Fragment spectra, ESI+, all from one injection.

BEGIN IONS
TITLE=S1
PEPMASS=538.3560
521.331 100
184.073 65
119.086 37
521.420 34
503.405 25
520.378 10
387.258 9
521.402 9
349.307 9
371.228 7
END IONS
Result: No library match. No formula scored well. Neutral losses: NH3 to 521.331. Low-mass fragments fit 119.086 C9H11+. RT = 2.6 min

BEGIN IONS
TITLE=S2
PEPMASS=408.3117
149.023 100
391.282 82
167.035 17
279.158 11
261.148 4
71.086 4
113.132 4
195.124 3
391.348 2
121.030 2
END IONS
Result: Ion C24H42NO4+, likely [M+NH4]+ of C24H38O4; structure open. Confidence 0.87. RT = 2.8 min.
Possible structures for C24H38O4 [M+NH4]+ (probability): Bis(2-ethylhexyl) terephthalate, CCCCC(CC)COC(=O)c1ccc(C(=O)OCC(CC)CCCC)cc1, p=0.30; bis(2-ethylhexyl) benzene-1,3-dicarboxylate, CCCCC(CC)COC(=O)c1cccc(C(=O)OCC(CC)CCCC)c1, p=0.09; dioctyl benzene-1,4-dicarboxylate, CCCCCCCCOC(=O)c1ccc(C(=O)OCCCCCCCC)cc1, p=0.06; bis(6-methylheptyl) benzene-1,3-dicarboxylate, CC(C)CCCCCOC(=O)c1cccc(C(=O)OCCCCCC(C)C)c1, p=0.04; dioctyl benzene-1,3-dicarboxylate, CCCCCCCCOC(=O)c1cccc(C(=O)OCCCCCCCC)c1, p=0.04; other, p=0.47
Assigned peaks: m/z 149.023 C8H5O3+; m/z 167.035 C8H7O4+; m/z 279.158 C16H23O4+; m/z 391.282 C24H39O4+

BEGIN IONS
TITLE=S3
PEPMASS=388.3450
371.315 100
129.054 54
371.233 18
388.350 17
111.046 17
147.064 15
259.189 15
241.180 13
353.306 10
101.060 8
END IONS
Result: Likely Di(2-ethylhexyl) adipate, CCCCC(CC)COC(=O)CCCCC(=O)OCC(CC)CCCC (C22H42O4, [M+NH4]+). Confidence 0.84. RT = 2.9 min.
Possible structures for C22H42O4 [M+NH4]+ (probability): Di(2-ethylhexyl) adipate, CCCCC(CC)COC(=O)CCCCC(=O)OCC(CC)CCCC, p=0.84; Dioctyl adipate, CCCCCCCCOC(=O)CCCCC(=O)OCCCCCCCC, p=0.07; other, p=0.09
Assigned peaks: m/z 101.060 C5H9O2+; m/z 129.054 C6H9O3+; m/z 147.064 C6H11O4+; m/z 259.189 C14H27O4+ (piece *OC(=O)CCCCC(=O)OCC(CC)CCCC); m/z 353.306 C22H41O3+; m/z 371.315 C22H43O4+

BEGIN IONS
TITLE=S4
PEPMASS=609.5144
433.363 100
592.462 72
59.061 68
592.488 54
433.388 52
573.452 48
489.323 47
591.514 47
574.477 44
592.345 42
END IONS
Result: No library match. No formula scored well. Neutral losses: NH3 to 592.488, H2O + NH3 to 574.477. Low-mass fragments fit 59.061 C2H7N2+. RT = 3.0 min

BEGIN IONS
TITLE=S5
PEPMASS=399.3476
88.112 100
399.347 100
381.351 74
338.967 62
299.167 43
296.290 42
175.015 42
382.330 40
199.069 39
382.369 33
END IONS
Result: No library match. No formula scored well. Low-mass fragments fit 88.112 C5H14N+. RT = 3.9 min

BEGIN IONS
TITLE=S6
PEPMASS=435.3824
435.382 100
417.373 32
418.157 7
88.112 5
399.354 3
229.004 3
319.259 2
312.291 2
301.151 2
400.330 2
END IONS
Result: Tentative composition C28H51O3+. Another ion of the same compound would help confirm this. Confidence 0.70. RT = 3.9 min.
Assigned peaks: m/z 417.373 C28H49O2+; m/z 435.382 precursor

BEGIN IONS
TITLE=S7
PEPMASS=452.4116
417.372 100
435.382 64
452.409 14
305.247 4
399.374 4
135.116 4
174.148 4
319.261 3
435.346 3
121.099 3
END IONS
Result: Ion C28H54NO3+, likely [M+NH4]+ of C28H50O3; structure open. Confidence 0.75. RT = 4.0 min.
Possible structures for C28H50O3 [M+NH4]+ (probability): 15-(5-nonylfuran-2-yl)pentadecanoic acid, CCCCCCCCCc1ccc(CCCCCCCCCCCCCCC(=O)O)o1, p=0.40; other, p=0.60
Assigned peaks: m/z 417.372 C28H49O2+; m/z 435.382 C28H51O3+; m/z 452.409 precursor

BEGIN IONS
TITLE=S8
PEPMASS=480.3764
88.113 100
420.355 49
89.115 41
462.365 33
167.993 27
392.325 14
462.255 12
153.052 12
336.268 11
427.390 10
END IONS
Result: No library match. No formula scored well. Neutral losses: H2O to 462.365, C2H4O2 to 420.355. Low-mass fragments fit 88.113 C5H14N+. RT = 4.1 min

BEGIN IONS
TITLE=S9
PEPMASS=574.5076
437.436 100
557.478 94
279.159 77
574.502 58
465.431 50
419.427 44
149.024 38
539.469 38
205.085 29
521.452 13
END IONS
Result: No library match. Formula candidates: C33H68NO6+ (71% of fragment height). Neutral losses: H2O + NH3 to 539.469. RT = 4.2 min

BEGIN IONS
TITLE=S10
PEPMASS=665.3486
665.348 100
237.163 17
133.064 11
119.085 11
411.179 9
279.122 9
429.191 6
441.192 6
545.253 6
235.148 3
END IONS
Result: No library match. Formula candidates: C42H49O7+ (75% of fragment height). Low-mass fragments fit 119.085 C9H11+. RT = 4.2 min

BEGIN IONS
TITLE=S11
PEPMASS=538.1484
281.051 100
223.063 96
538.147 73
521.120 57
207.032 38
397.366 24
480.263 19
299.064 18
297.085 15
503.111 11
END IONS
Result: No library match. No formula scored well. Neutral losses: NH3 to 521.120, H2O + NH3 to 503.111. RT = 4.4 min

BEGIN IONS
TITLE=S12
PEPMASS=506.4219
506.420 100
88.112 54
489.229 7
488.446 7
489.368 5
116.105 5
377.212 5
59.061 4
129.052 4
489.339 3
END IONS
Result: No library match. No formula scored well. Low-mass fragments fit 88.112 C5H14N+, 59.061 C2H7N2+. RT = 5.0 min

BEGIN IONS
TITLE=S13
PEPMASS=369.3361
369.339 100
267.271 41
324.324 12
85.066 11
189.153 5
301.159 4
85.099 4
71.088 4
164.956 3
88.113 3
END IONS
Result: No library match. No formula scored well. Low-mass fragments fit 85.066 C5H9O+. RT = 5.5 min

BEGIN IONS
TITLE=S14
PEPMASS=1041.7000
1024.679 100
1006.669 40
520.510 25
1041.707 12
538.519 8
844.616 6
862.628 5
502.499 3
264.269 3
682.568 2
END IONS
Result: Ion C52H101N2O18+, likely [M+NH4]+ of C52H97NO18; structure open. Class: Sphingolipids. Confidence 0.98. RT = 5.7 min.
Possible structures for C52H97NO18 [M+NH4]+ (probability): CCCCCCCCCCCCCC=CC(O)C(COC1OC(CO)C(OC2OC(CO)C(OC3OC(CO)C(O)C(O)C3O)C(O)C2O)C(O)C1O)NC(=O)CCCCCCCCCCCCCCC, p=0.30; iGb3Cer d18:0/16:1, CCCCCCCCCC=CCCCCC(=O)NC(COC1OC(CO)C(OC2OC(CO)C(O)C(OC3OC(CO)C(O)C(O)C3O)C2O)C(O)C1O)C(O)CCCCCCCCCCCCCCC, p=0.09; CCCCCCCCCCCCCC=CC(O)C(COC1OC(COC2OC(COC3OC(CO)C(O)C(O)C3O)C(O)C(O)C2O)C(O)C(O)C1O)NC(=O)CCCCCCCCCCCCCCC, p=0.06; CCCCCCCCCCC=CCCCCCCCCCCCC(=O)NC(COC1OC(CO)C(OC2OC(CO)C(OC3OC(CO)C(O)C(O)C3O)C(O)C2O)C(O)C1O)C(O)CCCCCCC, p=0.03; other, p=0.52
Assigned peaks: m/z 844.616 C46H86NO12+; m/z 862.628 C46H88NO13+; m/z 1006.669 C52H96NO17+; m/z 1024.679 C52H98NO18+; m/z 1041.707 precursor

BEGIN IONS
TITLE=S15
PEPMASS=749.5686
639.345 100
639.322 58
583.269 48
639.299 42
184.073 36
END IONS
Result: Tentative composition C44H79NO6P+. What was isolated is the M+1 isotope of that ion. RT = 6.0 min

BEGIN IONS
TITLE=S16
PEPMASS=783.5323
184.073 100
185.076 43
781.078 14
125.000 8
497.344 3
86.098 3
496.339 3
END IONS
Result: Probably PC 34:6;O, C42H72NO9P, as [M+NH4]+. Confidence 0.74. RT = 6.2 min.
Assigned peaks: m/z 125.000 C2H6O4P+; m/z 184.073 C5H15NO4P+

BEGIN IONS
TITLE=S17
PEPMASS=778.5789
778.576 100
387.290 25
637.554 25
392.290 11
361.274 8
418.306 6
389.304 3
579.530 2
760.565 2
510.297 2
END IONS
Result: Tentatively the lipid PE O-40:6 (C45H80NO7P, [M+H]+). Confidence 0.55. RT = 7.3 min.
Assigned peaks: m/z 361.274 C23H37O3+; m/z 387.290 C25H39O3+; m/z 389.304 C25H41O3+; m/z 392.290 C20H43NO4P+; m/z 418.306 C22H45NO4P+; m/z 510.297 C27H45NO6P+; m/z 760.565 C45H79NO6P+; m/z 778.576 precursor

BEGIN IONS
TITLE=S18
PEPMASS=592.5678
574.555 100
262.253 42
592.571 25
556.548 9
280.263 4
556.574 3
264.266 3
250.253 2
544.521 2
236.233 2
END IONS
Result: Tentatively the lipid Cer 38:2;O2 (C38H73NO3, [M+H]+). Confidence 0.59. RT = 7.6 min.
Assigned peaks: m/z 262.253 C18H32N+; m/z 280.263 C18H34NO+; m/z 556.548 C38H70NO+; m/z 574.555 C38H72NO2+; m/z 592.571 precursor

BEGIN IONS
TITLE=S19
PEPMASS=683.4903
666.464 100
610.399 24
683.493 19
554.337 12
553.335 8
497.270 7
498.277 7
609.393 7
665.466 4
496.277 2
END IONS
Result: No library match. Formula candidates: C43H63N4O3+ (77% of fragment height). Neutral losses: NH3 to 666.464. RT = 7.6 min

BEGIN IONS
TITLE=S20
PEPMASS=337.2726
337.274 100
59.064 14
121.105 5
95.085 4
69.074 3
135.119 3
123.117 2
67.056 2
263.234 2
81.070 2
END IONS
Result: The ion is C21H37O3+. May be an in-source fragment. RT = 7.7 min

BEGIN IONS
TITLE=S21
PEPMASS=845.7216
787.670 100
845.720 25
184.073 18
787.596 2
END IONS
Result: Tentative composition C48H97N2O9+. Another ion of the same compound would help confirm this. Confidence 0.50. RT = 7.7 min.
Assigned peaks: m/z 184.073 C9H12O4+•; m/z 787.670 C46H91O9+; m/z 845.720 precursor

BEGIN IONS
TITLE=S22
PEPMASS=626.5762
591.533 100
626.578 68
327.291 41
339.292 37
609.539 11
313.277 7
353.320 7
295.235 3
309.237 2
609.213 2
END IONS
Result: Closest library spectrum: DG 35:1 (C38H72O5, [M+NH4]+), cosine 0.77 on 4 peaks; too weak to name it. No formula scored well. RT = 8.1 min

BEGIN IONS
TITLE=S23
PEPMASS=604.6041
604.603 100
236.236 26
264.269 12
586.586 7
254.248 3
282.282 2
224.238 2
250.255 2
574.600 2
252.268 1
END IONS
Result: The ion is C40H78NO2+. This scan alone may not settle the call. RT = 8.5 min

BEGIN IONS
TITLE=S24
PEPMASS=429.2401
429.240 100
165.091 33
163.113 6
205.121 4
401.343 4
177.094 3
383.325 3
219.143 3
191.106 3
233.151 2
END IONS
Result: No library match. No formula scored well. RT = 8.7 min

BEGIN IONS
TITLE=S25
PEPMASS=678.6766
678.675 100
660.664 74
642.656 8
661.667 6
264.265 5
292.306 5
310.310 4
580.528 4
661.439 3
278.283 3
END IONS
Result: Tentatively the lipid Cer 44:1;O2 (C44H87NO3, [M+H]+). This scan alone may not settle the call. Confidence 0.54. RT = 9.1 min.
Assigned peaks: m/z 278.283 C19H36N+; m/z 310.310 C20H40NO+; m/z 642.656 C44H84NO+; m/z 660.664 C44H86NO2+; m/z 678.675 precursor

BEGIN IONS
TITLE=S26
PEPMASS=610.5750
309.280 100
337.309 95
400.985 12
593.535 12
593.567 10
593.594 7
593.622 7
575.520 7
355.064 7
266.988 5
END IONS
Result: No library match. Formula candidates: C38H76NO4+ (51% of fragment height). RT = 9.4 min

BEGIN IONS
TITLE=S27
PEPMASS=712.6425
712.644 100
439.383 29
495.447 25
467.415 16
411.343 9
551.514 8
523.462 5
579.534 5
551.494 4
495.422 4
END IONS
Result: The ion is C43H86NO6+. This scan alone may not settle the call. RT = 9.5 min

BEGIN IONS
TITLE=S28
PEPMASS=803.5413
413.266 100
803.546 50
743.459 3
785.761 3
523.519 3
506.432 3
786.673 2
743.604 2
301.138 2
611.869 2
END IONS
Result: Tentative composition C48H76NaO8+. Confidence 0.81. RT = 9.5 min

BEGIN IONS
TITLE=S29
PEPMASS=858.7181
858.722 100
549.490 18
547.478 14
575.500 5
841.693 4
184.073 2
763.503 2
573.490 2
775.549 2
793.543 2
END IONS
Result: Tentative composition C53H96NO7+. Confidence 0.68. RT = 9.5 min.
Assigned peaks: m/z 184.073 C9H12O4+•; m/z 573.490 C37H65O4+; m/z 575.500 C37H67O4+; m/z 841.693 C53H93O7+; m/z 858.722 precursor

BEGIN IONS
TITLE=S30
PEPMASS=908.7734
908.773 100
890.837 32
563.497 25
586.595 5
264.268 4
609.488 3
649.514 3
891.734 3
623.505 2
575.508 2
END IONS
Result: Tentative composition C58H102NO6+. This scan alone may not settle the call. RT = 10.2 min

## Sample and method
Species named by the depositors: Homo sapiens
Sample: clinical group: Pre-diabetic; method: reversed-phase LC-MS QTOF positive mode; neuropathy: Neuropathy
Data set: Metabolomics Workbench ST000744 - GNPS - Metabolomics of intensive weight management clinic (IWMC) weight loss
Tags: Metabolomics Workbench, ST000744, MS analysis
